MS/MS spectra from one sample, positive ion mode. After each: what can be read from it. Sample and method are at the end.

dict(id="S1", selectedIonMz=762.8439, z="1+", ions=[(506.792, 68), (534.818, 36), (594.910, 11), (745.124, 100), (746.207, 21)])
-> Best ion formula, uncertain: C52H108NO+. A better scan would help confirm this. Retention time: 4313 s.

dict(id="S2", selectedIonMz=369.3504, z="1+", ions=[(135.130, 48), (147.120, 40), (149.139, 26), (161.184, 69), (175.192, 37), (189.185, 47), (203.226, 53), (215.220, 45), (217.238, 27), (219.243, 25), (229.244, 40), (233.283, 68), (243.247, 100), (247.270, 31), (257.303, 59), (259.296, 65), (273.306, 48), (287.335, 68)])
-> The ion is C27H45+. A better scan would help confirm this. Some main peaks are unassigned, so the spectrum may be mixed. Retention time: 4315 s.

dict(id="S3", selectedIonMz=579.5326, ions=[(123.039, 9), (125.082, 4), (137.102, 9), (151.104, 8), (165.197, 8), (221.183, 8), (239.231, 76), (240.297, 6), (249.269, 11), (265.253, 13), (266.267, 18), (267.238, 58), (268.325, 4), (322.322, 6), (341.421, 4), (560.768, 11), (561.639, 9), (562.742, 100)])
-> The ion is C37H71O4+. A better scan would help confirm this. Retention time: 4307 s.

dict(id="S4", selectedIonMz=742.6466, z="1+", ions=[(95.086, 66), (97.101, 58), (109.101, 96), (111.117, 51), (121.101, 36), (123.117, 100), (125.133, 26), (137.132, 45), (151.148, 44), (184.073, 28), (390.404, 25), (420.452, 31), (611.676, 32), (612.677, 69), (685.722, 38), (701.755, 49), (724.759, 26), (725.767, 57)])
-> Best ion formula, uncertain: C51H84NO2+. Retention time: 4319 s.
Peak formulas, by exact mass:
  95.086: C7H11+
  97.101: C7H13+
  109.101: C8H13+
  111.117: C8H15+
  121.101: C9H13+
  123.117: C9H15+
  125.133: C9H17+
  137.132: C10H17+
  151.148: C11H19+
  420.452: C29H58N+

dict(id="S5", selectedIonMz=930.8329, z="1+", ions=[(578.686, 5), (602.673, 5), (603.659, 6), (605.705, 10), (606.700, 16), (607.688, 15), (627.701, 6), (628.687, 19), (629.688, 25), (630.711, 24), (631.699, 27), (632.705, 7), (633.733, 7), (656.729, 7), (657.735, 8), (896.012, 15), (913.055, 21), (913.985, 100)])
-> Best ion formula, uncertain: C59H110NO6+. What was isolated is the M+2 isotope of that ion. Retention time: 4286 s.

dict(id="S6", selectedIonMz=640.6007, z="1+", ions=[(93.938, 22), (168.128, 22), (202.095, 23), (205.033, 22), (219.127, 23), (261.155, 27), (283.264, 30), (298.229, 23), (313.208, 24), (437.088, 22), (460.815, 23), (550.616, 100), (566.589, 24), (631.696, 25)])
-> Best ion formula, uncertain: C43H78NO2+. A better scan would help confirm this. Retention time: 4323 s.

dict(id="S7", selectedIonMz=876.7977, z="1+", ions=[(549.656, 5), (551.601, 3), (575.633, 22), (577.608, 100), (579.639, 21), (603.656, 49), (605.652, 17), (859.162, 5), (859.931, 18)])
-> The ion is C55H106NO6+. A better scan would help confirm this. Retention time: 4293 s.

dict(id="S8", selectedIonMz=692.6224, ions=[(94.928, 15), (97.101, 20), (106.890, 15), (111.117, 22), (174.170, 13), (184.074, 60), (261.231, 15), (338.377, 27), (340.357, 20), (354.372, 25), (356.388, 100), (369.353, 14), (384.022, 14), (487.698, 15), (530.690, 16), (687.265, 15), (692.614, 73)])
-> By mass alone: 174.170 C7H20N5+, 111.117 C8H15+, 97.101 C7H13+. No confident formula. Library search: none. Retention time: 4315 s.

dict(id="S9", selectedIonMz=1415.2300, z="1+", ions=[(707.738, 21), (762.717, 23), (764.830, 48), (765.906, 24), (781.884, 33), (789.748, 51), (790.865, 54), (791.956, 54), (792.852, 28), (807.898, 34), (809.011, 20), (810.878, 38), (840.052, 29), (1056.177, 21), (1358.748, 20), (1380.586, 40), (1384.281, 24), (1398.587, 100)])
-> Best ion formula, uncertain: C98H160NO4+. This ion alone may not settle the call. Some main peaks are unassigned, so the spectrum may be mixed. Retention time: 4316 s.

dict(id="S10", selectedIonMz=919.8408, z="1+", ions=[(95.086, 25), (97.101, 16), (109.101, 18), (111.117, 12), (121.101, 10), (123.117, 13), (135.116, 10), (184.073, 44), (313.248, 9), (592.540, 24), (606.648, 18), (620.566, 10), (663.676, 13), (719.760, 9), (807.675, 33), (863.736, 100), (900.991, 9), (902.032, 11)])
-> By mass alone: 123.117 C9H15+, 111.117 C8H15+, 97.101 C7H13+. No confident formula. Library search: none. Retention time: 4311 s.

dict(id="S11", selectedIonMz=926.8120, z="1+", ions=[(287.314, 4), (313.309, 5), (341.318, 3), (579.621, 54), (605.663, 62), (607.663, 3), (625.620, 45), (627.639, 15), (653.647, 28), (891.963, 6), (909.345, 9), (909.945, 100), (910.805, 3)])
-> Best ion formula, uncertain: C59H108NO6+. A better scan would help confirm this. Retention time: 4276 s.

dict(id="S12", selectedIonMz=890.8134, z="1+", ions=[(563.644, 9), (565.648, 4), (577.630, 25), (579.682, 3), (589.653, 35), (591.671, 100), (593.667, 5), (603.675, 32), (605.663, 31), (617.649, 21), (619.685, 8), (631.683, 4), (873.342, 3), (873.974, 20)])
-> Best ion formula, uncertain: C56H108NO6+. Retention time: 4292 s.
Peak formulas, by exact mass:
  563.644: C40H83+
  577.630: C40H81O+
  603.675: C43H87+
  605.663: C42H85O+

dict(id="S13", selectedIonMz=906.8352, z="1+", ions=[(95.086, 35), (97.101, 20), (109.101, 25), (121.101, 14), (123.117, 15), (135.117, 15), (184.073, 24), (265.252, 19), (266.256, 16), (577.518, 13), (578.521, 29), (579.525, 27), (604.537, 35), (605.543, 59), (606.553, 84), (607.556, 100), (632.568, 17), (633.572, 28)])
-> By mass alone: 97.101 C7H13+, 95.086 C7H11+. No confident formula. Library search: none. Retention time: 4303 s.

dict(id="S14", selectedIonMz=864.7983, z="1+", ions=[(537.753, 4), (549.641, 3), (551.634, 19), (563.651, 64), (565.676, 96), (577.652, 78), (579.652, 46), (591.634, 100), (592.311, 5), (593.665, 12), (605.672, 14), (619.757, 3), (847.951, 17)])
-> The ion is C54H106NO6+. A better scan would help confirm this. Retention time: 4292 s.
Peak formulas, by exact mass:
  563.651: C40H83+

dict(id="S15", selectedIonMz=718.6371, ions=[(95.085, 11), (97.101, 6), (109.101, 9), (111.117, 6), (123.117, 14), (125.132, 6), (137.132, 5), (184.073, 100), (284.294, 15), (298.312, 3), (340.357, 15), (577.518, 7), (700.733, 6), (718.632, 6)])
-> By mass alone: 125.132 C9H17+, 111.117 C8H15+, 97.101 C7H13+. No confident formula. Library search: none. Retention time: 4308 s.

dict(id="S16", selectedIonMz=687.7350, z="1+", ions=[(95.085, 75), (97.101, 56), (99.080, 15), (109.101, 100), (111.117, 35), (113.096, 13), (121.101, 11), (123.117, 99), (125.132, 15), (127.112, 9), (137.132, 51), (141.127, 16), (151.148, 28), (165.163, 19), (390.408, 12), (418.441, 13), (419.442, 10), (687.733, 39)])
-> By mass alone: 125.132 C9H17+, 111.117 C8H15+, 97.101 C7H13+. Candidate ion formulas, none certain: C48H95O+ 0.18. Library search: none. Retention time: 4298 s.

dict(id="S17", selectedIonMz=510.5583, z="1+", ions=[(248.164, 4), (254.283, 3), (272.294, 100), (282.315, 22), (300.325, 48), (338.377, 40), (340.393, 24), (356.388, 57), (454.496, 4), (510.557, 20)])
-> C34H72NO+; most likely C34H72NO as [M]+. No structure assigned. Retention time: 4272 s.
Peak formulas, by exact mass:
  272.294: C17H38NO+
  282.315: C19H40N+
  300.325: C19H42NO+
  338.377: C23H48N+
  340.393: C23H50N+
  356.388: C23H50NO+
  510.557: C34H72NO+ precursor
Ranked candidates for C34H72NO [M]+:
  CCCCCCCCCCCCCCCCC[N+](CCO)(CCCC)CCCCCCCCCCC (in silico) (0.14)
  none of these (0.86)

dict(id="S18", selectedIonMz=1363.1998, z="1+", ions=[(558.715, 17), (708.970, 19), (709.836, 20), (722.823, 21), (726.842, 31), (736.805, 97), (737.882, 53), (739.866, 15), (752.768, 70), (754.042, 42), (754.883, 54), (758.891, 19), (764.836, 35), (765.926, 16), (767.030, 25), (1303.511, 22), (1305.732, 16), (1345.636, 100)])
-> Best ion formula, uncertain: C94H156NO4+. This ion alone may not settle the call. Some main peaks are unassigned, so the spectrum may be mixed. Retention time: 4307 s.

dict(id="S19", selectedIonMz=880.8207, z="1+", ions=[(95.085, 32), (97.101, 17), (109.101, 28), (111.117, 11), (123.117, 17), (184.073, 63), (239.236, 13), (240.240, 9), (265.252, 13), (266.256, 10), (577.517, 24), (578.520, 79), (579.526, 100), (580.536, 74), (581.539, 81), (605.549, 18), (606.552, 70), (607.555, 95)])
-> By mass alone: 111.117 C8H15+, 97.101 C7H13+. No confident formula. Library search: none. Retention time: 4300 s.

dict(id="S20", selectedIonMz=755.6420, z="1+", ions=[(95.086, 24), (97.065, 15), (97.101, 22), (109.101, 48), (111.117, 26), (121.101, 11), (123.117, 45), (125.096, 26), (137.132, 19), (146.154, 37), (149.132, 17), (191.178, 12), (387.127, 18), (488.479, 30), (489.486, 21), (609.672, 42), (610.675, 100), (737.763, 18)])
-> By mass alone: 146.154 C8H20NO+, 111.117 C8H15+, 97.101 C7H13+, 95.086 C7H11+. No confident formula. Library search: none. Retention time: 4295 s.

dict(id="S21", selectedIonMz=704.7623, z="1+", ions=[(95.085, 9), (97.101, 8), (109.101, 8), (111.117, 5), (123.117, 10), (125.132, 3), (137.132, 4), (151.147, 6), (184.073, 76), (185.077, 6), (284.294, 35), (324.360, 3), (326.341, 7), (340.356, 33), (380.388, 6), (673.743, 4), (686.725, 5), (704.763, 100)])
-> By mass alone: 111.117 C8H15+, 97.101 C7H13+. No confident formula. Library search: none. Retention time: 4301 s.

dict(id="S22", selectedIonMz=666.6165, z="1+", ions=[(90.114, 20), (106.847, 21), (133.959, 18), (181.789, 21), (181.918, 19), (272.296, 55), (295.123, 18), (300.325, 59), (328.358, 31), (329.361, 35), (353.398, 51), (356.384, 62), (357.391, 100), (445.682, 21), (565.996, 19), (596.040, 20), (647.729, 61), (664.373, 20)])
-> Best ion formula, uncertain: C45H80NO2+. A better scan would help confirm this. Retention time: 4325 s.

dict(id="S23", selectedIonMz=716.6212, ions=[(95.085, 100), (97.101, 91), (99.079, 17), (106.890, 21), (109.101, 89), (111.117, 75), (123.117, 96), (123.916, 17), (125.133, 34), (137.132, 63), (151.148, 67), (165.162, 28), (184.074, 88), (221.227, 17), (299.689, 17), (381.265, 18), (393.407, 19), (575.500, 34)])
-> By mass alone: 125.133 C9H17+, 111.117 C8H15+, 97.101 C7H13+. Candidate ion formulas, none certain: C45H82NO5+ 0.16. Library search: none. Retention time: 4281 s.

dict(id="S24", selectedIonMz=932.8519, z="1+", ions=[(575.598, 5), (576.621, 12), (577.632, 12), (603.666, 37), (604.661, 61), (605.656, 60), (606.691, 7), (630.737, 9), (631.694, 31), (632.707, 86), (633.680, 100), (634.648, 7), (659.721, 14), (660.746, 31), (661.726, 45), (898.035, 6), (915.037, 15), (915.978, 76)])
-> Best ion formula, uncertain: C59H114NO6+. A better scan would help confirm this. Retention time: 4311 s.
Peak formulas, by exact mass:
  577.632: C40H81O+
  605.656: C42H85O+
  606.691: C42H88N+
  632.707: C44H90N+
  634.648: C42H84NO2+
  661.726: C46H93O+

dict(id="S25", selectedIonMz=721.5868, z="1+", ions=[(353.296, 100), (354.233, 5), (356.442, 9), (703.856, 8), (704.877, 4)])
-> Best ion formula, uncertain: C49H78NaO2+. A better scan would help confirm this. Retention time: 4321 s.

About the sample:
Sample origin: Homo sapiens
MS platform: LTQ Orbitrap Velos
Treatment: mock infection (control)
Method: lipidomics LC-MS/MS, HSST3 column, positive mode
Material: primary lung fibroblasts
Time: 24 h
Study: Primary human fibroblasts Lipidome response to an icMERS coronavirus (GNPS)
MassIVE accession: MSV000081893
